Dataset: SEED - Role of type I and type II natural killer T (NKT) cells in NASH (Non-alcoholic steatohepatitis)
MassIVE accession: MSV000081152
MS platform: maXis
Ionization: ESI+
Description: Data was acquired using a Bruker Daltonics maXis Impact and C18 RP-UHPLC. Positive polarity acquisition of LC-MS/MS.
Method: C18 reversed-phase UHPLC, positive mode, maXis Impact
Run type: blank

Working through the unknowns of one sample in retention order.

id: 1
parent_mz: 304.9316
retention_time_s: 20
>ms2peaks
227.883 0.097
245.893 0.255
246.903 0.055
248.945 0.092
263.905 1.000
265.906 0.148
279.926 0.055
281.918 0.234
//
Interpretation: Reads as inorganic or metal-containing ion. Confidence 0.80.

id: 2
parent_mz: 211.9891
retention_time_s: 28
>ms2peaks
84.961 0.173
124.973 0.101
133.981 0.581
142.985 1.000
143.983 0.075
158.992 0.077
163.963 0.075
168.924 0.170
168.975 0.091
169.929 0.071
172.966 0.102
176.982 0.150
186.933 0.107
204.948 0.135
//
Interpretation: Reads as inorganic or metal-containing ion. Confidence 0.80.

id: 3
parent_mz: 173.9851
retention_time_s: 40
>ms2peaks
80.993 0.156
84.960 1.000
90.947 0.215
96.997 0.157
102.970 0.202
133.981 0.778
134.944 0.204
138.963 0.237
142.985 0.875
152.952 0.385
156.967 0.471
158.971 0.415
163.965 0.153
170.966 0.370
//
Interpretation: Reads as inorganic or metal-containing ion. Confidence 0.80.

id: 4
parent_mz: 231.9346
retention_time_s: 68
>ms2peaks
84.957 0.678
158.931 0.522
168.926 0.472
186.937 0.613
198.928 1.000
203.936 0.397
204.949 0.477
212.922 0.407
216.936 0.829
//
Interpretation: Best ion formula, uncertain: C6H2Cl2FNNaO2+. Some main peaks are unassigned, so the spectrum may be mixed.

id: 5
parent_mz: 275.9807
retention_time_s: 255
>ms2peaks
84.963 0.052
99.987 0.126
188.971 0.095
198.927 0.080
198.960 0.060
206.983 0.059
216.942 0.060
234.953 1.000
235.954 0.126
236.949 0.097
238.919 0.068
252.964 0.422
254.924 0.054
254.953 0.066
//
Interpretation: Reads as inorganic or metal-containing ion. Confidence 0.80.

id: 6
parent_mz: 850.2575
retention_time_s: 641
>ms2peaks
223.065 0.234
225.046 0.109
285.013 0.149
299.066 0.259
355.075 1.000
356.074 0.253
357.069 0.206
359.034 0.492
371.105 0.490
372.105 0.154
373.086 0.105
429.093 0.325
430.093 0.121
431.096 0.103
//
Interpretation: Reads as siloxane background ion. Confidence 0.95.
